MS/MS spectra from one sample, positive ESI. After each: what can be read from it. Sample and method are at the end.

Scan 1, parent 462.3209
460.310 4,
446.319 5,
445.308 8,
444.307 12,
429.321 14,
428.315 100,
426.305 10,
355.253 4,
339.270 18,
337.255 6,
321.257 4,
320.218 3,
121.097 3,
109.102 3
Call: Tentative composition C27H44NO5+. Observed at 1093 s.

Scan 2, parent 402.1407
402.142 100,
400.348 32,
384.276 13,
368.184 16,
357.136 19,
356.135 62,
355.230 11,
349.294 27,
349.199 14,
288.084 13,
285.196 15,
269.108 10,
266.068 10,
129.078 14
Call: Mass differences fit CH2O2 to 356.135. No formula scored well. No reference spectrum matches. Observed at 1094 s.

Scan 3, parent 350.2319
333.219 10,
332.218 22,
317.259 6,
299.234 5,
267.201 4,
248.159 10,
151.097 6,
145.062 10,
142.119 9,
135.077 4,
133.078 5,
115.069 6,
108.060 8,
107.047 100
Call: Ion C20H32NO4+, likely [M+H]+ of C20H31NO4; structure open. Observed at 1095 s.
Peak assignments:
  107.047 = C7H7O+
  151.097 = C6H15O4+ (C14H17N lost)
  332.218 = C20H30NO3+ (H2O lost)

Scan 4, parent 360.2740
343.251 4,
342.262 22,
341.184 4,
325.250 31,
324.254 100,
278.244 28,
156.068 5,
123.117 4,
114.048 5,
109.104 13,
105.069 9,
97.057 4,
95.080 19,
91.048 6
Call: Ion C19H38NO5+, likely [M+H]+ of C19H37NO5; structure open. Observed at 1096 s.
Peak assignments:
  105.069 = C8H9+
  278.244 = C18H32NO+ (CH6O4 lost)
  324.254 = C19H34NO3+ (2 H2O lost)
  342.262 = C19H36NO4+ (H2O lost)

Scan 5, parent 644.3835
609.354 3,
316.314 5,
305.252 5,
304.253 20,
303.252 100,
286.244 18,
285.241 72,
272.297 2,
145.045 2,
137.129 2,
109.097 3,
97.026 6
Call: Tentative composition C29H58NO14+. Observed at 1096 s.
Peak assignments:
  97.026 = C5H5O2+
  285.241 = C17H33O3+
  303.252 = C17H35O4+

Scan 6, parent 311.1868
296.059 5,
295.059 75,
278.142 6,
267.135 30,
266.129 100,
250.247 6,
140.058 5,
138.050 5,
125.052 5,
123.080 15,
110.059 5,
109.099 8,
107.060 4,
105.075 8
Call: Tentative composition C17H27O5+. This spectrum alone may not be enough to confirm it. Some main peaks are unassigned, so the spectrum may be mixed. Observed at 1100 s.

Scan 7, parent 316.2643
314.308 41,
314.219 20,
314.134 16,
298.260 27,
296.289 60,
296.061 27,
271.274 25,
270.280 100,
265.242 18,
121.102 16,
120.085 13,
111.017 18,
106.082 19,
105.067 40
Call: By mass alone: 121.102 C9H13+, 111.017 C4H3N2O2+. No formula scored well. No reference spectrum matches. Observed at 1101 s.

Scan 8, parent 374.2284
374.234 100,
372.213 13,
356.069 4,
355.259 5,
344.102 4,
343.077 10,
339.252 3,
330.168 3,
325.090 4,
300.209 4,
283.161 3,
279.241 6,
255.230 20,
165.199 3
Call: Mass differences fit C3H9NO2 to 283.161. No formula scored well. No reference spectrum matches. Observed at 1104 s.

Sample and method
Organism: Bacteria (unidentified marine isolate)
Acquired on: micrOTOF-Q II
Study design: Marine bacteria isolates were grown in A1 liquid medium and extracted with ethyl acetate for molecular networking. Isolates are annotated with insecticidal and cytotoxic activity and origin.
Run details: extract: ethyl acetate; medium: A1 liquid medium; method: C18 reverse phase, ESI positive, micrOTOF-Q II; material: bacterial culture extract; insecticidal activity class: C
Data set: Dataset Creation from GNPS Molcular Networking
